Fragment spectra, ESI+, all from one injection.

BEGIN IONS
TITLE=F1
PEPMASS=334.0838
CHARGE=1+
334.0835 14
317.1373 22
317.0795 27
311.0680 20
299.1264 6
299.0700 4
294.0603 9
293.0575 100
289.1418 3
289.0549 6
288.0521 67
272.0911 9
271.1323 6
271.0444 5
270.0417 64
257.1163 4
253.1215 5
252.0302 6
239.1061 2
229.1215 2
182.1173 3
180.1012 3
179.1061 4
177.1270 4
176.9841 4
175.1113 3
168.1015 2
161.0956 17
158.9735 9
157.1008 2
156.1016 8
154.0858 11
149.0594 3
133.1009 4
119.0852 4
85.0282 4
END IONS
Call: Fragments with one fitting formula: 154.0858 C8H12NO2+. No confident formula. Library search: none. Retention time: 4.2 min.

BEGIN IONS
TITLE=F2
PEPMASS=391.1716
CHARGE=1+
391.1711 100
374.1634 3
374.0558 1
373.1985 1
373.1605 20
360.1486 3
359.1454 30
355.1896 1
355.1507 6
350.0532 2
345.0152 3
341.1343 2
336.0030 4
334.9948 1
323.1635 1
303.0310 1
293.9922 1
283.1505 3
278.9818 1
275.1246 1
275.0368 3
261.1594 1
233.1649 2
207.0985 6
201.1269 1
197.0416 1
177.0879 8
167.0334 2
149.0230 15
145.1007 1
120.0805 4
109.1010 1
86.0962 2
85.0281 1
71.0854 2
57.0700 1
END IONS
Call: Losses from the precursor: H2O to 373.1605, CH4O to 359.1454, 2 H2O to 355.1507. Ranked ion formulas (unconfirmed): C19H28NaO7+ 0.55. If right, neutral C19H28O7, [M+Na]+. Assuming C19H28NaO7+: fragment formulas: 373.1605 C19H26NaO6+, 359.1454 C18H24NaO6+, 283.1505 C13H24NaO5+, 275.1246 C14H20NaO4+, 207.0985 C10H16NaO3+, 201.1269 C14H17O+, 177.0879 C9H14NaO2+, 167.0334 C8H7O4+, 149.0230 C8H5O3+, 71.0854 C5H11+, 57.0700 C4H9+. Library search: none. Retention time: 4.4 min.

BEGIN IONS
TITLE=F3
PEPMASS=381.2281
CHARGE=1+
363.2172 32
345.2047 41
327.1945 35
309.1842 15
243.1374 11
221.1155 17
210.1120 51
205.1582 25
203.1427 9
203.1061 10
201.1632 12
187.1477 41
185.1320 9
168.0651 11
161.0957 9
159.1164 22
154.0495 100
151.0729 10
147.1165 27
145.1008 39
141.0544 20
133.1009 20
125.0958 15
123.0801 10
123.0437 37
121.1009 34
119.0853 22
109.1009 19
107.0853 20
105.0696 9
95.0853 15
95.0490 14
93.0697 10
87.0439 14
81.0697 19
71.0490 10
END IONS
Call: Likely formula C21H32O6 ([M+H]+, ion C21H33O6+). Estimated probability 0.91. Retention time: 4.0 min.
Annotated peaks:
  m/z 71.0490 C4H7O+
  m/z 81.0697 C6H9+
  m/z 87.0439 C4H7O2+
  m/z 93.0697 C7H9+
  m/z 95.0490 C6H7O+
  m/z 95.0853 C7H11+
  m/z 105.0696 C8H9+
  m/z 107.0853 C8H11+
  m/z 109.1009 C8H13+
  m/z 119.0853 C9H11+
  m/z 123.0437 C7H7O2+
  m/z 123.0801 C8H11O+
  m/z 125.0958 C8H13O+
  m/z 133.1009 C10H13+
  m/z 141.0544 C7H9O3+
  m/z 145.1008 C11H13+
  m/z 147.1165 C11H15+
  m/z 159.1164 C12H15+
  m/z 161.0957 C11H13O+
  m/z 185.1320 C14H17+ (C7H16O6 lost)
  m/z 187.1477 C14H19+ (C7H14O6 lost)
  m/z 201.1632 C15H21+ (C6H12O6 lost)
  m/z 203.1061 C13H15O2+ (C8H18O4 lost)
  m/z 203.1427 C14H19O+ (C7H14O5 lost)
  m/z 205.1582 C14H21O+ (C7H12O5 lost)
  m/z 309.1842 C21H25O2+ (H8O4 lost)
  m/z 327.1945 C21H27O3+ (3 H2O lost)
  m/z 345.2047 C21H29O4+ (2 H2O lost)

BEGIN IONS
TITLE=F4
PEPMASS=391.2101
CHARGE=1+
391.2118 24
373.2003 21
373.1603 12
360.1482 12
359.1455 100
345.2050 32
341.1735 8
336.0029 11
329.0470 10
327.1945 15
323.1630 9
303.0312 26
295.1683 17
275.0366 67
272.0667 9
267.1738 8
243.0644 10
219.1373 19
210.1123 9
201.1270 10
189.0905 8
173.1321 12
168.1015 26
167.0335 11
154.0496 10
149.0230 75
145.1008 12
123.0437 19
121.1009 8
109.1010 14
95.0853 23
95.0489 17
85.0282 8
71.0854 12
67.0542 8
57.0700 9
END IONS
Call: Likely formula C22H30O6 ([M+H]+, ion C22H31O6+). Estimated probability 0.78. Retention time: 4.2 min.
Annotated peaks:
  m/z 57.0700 C4H9+
  m/z 67.0542 C5H7+
  m/z 71.0854 C5H11+
  m/z 85.0282 C4H5O2+
  m/z 95.0489 C6H7O+
  m/z 95.0853 C7H11+
  m/z 109.1010 C8H13+
  m/z 123.0437 C7H7O2+
  m/z 145.1008 C11H13+
  m/z 149.0230 C8H5O3+
  m/z 167.0335 C8H7O4+
  m/z 173.1321 C13H17+
  m/z 189.0905 C12H13O2+
  m/z 201.1270 C14H17O+ (C8H14O5 lost)
  m/z 219.1373 C14H19O2+ (C8H12O4 lost)
  m/z 267.1738 C19H23O+ (C3H8O5 lost)
  m/z 295.1683 C20H23O2+ (C2H8O4 lost)
  m/z 323.1630 C21H23O3+ (CH8O3 lost)
  m/z 327.1945 C21H27O3+ (CH2O2 + H2O lost)
  m/z 341.1735 C21H25O4+ (CH6O2 lost)
  m/z 345.2050 C21H29O4+ (CH2O2 lost)
  m/z 373.2003 C22H29O5+ (H2O lost)
  m/z 391.2118 C22H31O6+ (precursor)

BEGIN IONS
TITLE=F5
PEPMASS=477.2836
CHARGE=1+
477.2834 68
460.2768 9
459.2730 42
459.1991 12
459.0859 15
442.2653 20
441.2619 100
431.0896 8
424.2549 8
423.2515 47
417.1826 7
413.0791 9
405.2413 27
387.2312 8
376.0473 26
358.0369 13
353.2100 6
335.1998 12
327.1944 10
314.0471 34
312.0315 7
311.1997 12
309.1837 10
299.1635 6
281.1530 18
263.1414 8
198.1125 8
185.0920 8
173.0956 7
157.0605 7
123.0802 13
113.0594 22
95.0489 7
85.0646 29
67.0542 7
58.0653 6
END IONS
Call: Likely formula C27H40O7 ([M+H]+, ion C27H41O7+). Estimated probability 0.75. Retention time: 4.5 min.
Annotated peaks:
  m/z 67.0542 C5H7+
  m/z 85.0646 C5H9O+
  m/z 95.0489 C6H7O+
  m/z 113.0594 C6H9O2+
  m/z 123.0802 C8H11O+
  m/z 173.0956 C12H13O+
  m/z 299.1635 C19H23O3+ (C8H18O4 lost)
  m/z 311.1997 C21H27O2+ (C6H14O5 lost)
  m/z 327.1944 C21H27O3+ (C6H14O4 lost)
  m/z 387.2312 C27H31O2+ (H10O5 lost)
  m/z 405.2413 C27H33O3+ (H8O4 lost)
  m/z 423.2515 C27H35O4+ (3 H2O lost)
  m/z 441.2619 C27H37O5+ (2 H2O lost)
  m/z 459.2730 C27H39O6+ (H2O lost)
  m/z 477.2834 C27H41O7+ (precursor)

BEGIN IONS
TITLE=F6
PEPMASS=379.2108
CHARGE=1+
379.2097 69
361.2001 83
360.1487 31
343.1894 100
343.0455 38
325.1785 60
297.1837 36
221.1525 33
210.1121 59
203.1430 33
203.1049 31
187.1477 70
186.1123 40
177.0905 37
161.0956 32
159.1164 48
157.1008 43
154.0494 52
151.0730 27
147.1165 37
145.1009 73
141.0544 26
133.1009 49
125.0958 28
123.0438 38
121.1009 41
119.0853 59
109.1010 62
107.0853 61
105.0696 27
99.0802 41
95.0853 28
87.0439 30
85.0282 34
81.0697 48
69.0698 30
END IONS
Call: Losses from the precursor: H2O to 361.2001, 2 H2O to 343.1894, 3 H2O to 325.1785. Fragments with one fitting formula: 159.1164 C12H15+, 157.1008 C12H13+, 154.0494 C7H8NO3+, 147.1165 C11H15+, 145.1009 C11H13+, 141.0544 C7H9O3+, 133.1009 C10H13+, 125.0958 C8H13O+, 123.0438 C7H7O2+, 119.0853 C9H11+, 109.1010 C8H13+, 107.0853 C8H11+, 105.0696 C8H9+, 99.0802 C6H11O+, 95.0853 C7H11+, 87.0439 C4H7O2+, 85.0282 C4H5O2+, 81.0697 C6H9+, 69.0698 C5H9+. No confident formula. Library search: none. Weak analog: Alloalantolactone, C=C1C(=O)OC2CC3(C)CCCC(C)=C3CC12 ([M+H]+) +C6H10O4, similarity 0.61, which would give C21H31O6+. Retention time: 4.2 min.

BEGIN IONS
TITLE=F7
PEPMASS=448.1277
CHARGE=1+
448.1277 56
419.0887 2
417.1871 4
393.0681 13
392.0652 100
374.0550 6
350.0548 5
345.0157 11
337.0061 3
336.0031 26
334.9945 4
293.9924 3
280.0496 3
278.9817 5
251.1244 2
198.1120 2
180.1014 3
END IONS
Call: Reads as metal adduct ion. Estimated probability 0.50. Retention time: 4.3 min.

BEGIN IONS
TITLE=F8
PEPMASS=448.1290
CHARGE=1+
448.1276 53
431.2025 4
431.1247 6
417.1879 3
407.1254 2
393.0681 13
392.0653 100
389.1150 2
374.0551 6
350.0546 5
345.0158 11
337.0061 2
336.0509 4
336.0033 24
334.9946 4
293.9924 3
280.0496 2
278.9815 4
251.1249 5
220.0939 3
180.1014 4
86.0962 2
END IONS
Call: Reads as metal adduct ion. Estimated probability 0.50. Retention time: 4.1 min.

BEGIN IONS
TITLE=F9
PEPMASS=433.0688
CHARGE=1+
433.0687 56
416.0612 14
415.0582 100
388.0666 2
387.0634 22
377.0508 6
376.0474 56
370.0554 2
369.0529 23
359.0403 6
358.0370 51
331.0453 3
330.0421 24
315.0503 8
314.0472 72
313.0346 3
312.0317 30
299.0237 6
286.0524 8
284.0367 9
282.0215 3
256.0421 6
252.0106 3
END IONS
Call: Likely iron adduct ion: FeC18H21N2O7+. Estimated probability 0.57. Retention time: 4.5 min.

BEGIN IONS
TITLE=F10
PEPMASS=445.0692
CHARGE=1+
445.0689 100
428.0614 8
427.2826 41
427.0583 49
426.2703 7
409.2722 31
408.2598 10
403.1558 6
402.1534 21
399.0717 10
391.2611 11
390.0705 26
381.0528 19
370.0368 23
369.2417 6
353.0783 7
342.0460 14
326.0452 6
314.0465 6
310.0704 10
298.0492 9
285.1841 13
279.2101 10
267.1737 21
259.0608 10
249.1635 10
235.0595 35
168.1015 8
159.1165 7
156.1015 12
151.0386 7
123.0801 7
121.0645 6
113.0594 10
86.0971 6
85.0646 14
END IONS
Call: Tentative composition C20H17N2O8S+. This scan alone may not settle the call. Retention time: 4.5 min.

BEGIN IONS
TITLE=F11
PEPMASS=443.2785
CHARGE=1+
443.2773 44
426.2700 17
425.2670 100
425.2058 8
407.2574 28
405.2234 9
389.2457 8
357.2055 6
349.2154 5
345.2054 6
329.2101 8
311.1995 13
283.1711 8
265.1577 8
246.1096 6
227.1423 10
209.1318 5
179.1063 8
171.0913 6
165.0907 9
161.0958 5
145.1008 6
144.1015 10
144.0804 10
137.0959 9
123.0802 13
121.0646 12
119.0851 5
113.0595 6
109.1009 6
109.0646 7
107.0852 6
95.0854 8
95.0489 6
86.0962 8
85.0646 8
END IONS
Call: Likely formula C27H38O5 ([M+H]+, ion C27H39O5+). Estimated probability 0.80. Retention time: 4.1 min.
Ranked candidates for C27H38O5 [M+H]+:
  CC1CCC2(OC1)OC1CC3C4CC=C5CC(=O)CCC5(C)C4CC(=O)C3(C)C1(O)C2C: 0.13
  not listed: 0.87
Annotated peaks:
  m/z 85.0646 C5H9O+
  m/z 95.0489 C6H7O+
  m/z 95.0854 C7H11+
  m/z 107.0852 C8H11+
  m/z 109.0646 C7H9O+
  m/z 109.1009 C8H13+
  m/z 113.0595 C6H9O2+
  m/z 119.0851 C9H11+
  m/z 121.0646 C8H9O+
  m/z 123.0802 C8H11O+
  m/z 137.0959 C9H13O+
  m/z 145.1008 C11H13+
  m/z 161.0958 C11H13O+
  m/z 165.0907 C10H13O2+
  m/z 179.1063 C11H15O2+
  m/z 209.1318 C16H17+
  m/z 227.1423 C16H19O+
  m/z 265.1577 C19H21O+ (C8H18O4 lost)
  m/z 311.1995 C21H27O2+ (C6H12O3 lost)
  m/z 329.2101 C21H29O3+ (C6H10O2 lost)
  m/z 345.2054 C21H29O4+ (C6H10O lost)
  m/z 349.2154 C24H29O2+ (C3H10O3 lost)
  m/z 357.2055 C22H29O4+ (C5H10O lost)
  m/z 389.2457 C27H33O2+ (3 H2O lost)
  m/z 407.2574 C27H35O3+ (2 H2O lost)
  m/z 425.2670 C27H37O4+ (H2O lost)
  m/z 443.2773 C27H39O5+ (precursor)

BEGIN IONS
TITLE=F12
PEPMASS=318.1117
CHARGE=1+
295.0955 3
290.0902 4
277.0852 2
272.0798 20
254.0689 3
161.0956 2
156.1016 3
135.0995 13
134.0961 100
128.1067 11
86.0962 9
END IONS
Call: Fragments with one fitting formula: 134.0961 C9H12N+, 128.1067 C7H14NO+, 86.0962 C5H12N+. Ranked ion formulas (unconfirmed): C20H16NO3+ 0.55. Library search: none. Retention time: 4.4 min.

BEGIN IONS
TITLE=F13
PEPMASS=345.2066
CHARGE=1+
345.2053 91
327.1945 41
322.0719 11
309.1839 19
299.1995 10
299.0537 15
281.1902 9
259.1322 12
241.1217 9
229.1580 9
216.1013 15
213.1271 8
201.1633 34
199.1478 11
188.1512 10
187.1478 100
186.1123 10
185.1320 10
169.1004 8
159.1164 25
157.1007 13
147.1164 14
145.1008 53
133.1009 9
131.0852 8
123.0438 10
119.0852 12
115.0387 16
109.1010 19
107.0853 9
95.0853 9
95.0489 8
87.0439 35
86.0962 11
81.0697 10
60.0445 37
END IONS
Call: Fragments with one fitting formula: 169.1004 C13H13+, 159.1164 C12H15+, 157.1007 C12H13+, 147.1164 C11H15+, 145.1008 C11H13+, 133.1009 C10H13+, 131.0852 C10H11+, 123.0438 C7H7O2+, 119.0852 C9H11+, 115.0387 C5H7O3+, 109.1010 C8H13+, 107.0853 C8H11+, 95.0853 C7H11+, 95.0489 C6H7O+, 87.0439 C4H7O2+, 86.0962 C5H12N+, 81.0697 C6H9+, 60.0445 C2H6NO+. No confident formula. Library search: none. Retention time: 4.1 min.

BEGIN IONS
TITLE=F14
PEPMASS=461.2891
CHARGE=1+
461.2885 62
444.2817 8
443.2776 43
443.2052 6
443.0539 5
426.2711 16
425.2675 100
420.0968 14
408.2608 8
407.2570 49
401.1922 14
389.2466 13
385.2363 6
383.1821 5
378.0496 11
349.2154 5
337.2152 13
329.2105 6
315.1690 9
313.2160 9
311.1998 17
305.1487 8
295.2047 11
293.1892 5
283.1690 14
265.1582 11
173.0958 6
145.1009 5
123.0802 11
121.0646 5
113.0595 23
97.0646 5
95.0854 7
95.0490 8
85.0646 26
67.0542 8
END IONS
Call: Likely formula C27H40O6 ([M+H]+, ion C27H41O6+). Estimated probability 0.78. Retention time: 4.2 min.
Annotated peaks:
  m/z 67.0542 C5H7+
  m/z 85.0646 C5H9O+
  m/z 95.0490 C6H7O+
  m/z 95.0854 C7H11+
  m/z 97.0646 C6H9O+
  m/z 113.0595 C6H9O2+
  m/z 121.0646 C8H9O+
  m/z 123.0802 C8H11O+
  m/z 145.1009 C11H13+
  m/z 173.0958 C12H13O+
  m/z 283.1690 C19H23O2+ (C8H18O4 lost)
  m/z 295.2047 C21H27O+ (C6H14O5 lost)
  m/z 311.1998 C21H27O2+ (C6H14O4 lost)
  m/z 313.2160 C21H29O2+ (C6H12O4 lost)
  m/z 329.2105 C21H29O3+ (C6H12O3 lost)
  m/z 349.2154 C24H29O2+ (C3H12O4 lost)
  m/z 385.2363 C24H33O4+ (C3H8O2 lost)
  m/z 389.2466 C27H33O2+ (H8O4 lost)
  m/z 407.2570 C27H35O3+ (3 H2O lost)
  m/z 425.2675 C27H37O4+ (2 H2O lost)
  m/z 443.2776 C27H39O5+ (H2O lost)
  m/z 461.2885 C27H41O6+ (precursor)

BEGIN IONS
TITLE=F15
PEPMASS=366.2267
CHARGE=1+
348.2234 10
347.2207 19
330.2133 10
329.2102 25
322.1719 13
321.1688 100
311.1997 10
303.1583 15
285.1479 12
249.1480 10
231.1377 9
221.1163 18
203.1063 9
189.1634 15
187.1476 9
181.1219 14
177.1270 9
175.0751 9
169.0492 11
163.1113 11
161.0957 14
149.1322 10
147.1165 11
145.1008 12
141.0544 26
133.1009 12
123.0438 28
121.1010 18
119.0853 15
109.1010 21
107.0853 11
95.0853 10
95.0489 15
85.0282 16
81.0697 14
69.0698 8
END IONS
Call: Likely formula C20H28O5 ([M+NH4]+, ion C20H32NO5+). Estimated probability 0.76. Retention time: 4.2 min.
Annotated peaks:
  m/z 69.0698 C5H9+
  m/z 81.0697 C6H9+
  m/z 85.0282 C4H5O2+
  m/z 95.0489 C6H7O+
  m/z 95.0853 C7H11+
  m/z 107.0853 C8H11+
  m/z 109.1010 C8H13+
  m/z 119.0853 C9H11+
  m/z 123.0438 C7H7O2+
  m/z 133.1009 C10H13+
  m/z 141.0544 C7H9O3+
  m/z 145.1008 C11H13+
  m/z 147.1165 C11H15+
  m/z 149.1322 C11H17+
  m/z 161.0957 C11H13O+
  m/z 163.1113 C11H15O+
  m/z 169.0492 C8H9O4+ (C12H23NO lost)
  m/z 175.0751 C11H11O2+ (C9H21NO3 lost)
  m/z 177.1270 C12H17O+ (C8H15NO4 lost)
  m/z 181.1219 C11H17O2+ (C9H15NO3 lost)
  m/z 187.1476 C14H19+ (C6H13NO5 lost)
  m/z 189.1634 C14H21+ (C6H11NO5 lost)
  m/z 203.1063 C13H15O2+ (C7H17NO3 lost)
  m/z 221.1163 C13H17O3+ (C7H15NO2 lost)
  m/z 231.1377 C15H19O2+ (C5H13NO3 lost)
  m/z 249.1480 C15H21O3+ (C5H11NO2 lost)
  m/z 285.1479 C18H21O3+ (C2H11NO2 lost)
  m/z 303.1583 C18H23O4+ (C2H9NO lost)
  m/z 321.1688 C18H25O5+ (C2H7N lost)

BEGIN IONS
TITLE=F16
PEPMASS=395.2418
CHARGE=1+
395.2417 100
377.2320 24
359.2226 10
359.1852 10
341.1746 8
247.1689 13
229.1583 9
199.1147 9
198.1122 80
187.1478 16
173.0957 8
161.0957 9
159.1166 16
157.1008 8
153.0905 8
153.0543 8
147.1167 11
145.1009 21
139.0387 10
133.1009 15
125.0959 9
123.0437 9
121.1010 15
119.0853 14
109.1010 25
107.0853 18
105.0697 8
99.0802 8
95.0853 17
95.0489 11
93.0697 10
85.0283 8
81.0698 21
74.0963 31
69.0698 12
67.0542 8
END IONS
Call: Likely formula C22H34O6 ([M+H]+, ion C22H35O6+). Estimated probability 0.74. Retention time: 4.2 min.
Ranked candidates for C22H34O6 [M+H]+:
  Guignardone W, COC1CC(O)C2=C(CC3C(C(C)=CCC(O)C(C)(C)O)CCC3(C)O2)C1=O: 0.18
  not listed: 0.82
Annotated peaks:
  m/z 67.0542 C5H7+
  m/z 69.0698 C5H9+
  m/z 81.0698 C6H9+
  m/z 85.0283 C4H5O2+
  m/z 93.0697 C7H9+
  m/z 95.0489 C6H7O+
  m/z 95.0853 C7H11+
  m/z 99.0802 C6H11O+
  m/z 105.0697 C8H9+
  m/z 107.0853 C8H11+
  m/z 109.1010 C8H13+
  m/z 119.0853 C9H11+
  m/z 123.0437 C7H7O2+
  m/z 125.0959 C8H13O+
  m/z 133.1009 C10H13+
  m/z 139.0387 C7H7O3+
  m/z 145.1009 C11H13+
  m/z 147.1167 C11H15+
  m/z 153.0543 C8H9O3+
  m/z 153.0905 C9H13O2+
  m/z 157.1008 C12H13+
  m/z 159.1166 C12H15+
  m/z 161.0957 C11H13O+
  m/z 173.0957 C12H13O+
  m/z 187.1478 C14H19+
  m/z 229.1583 C16H21O+ (C6H14O5 lost)
  m/z 247.1689 C16H23O2+ (C6H12O4 lost)
  m/z 377.2320 C22H33O5+ (H2O lost)
  m/z 395.2417 C22H35O6+ (precursor)

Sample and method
Species: Alternaria
Instrument: Q Exactive
Preparation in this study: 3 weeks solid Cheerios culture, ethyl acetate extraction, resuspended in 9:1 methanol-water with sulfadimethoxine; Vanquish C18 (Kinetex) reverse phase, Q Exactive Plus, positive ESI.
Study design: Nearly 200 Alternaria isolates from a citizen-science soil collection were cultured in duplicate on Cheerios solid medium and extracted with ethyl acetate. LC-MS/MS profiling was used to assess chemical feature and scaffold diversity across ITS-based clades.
Extract: ethyl acetate
Method: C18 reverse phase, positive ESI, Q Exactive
Material: fungal culture extract
Time: 3 weeks
Data set: Chemical and Genetic Fungal Diversity
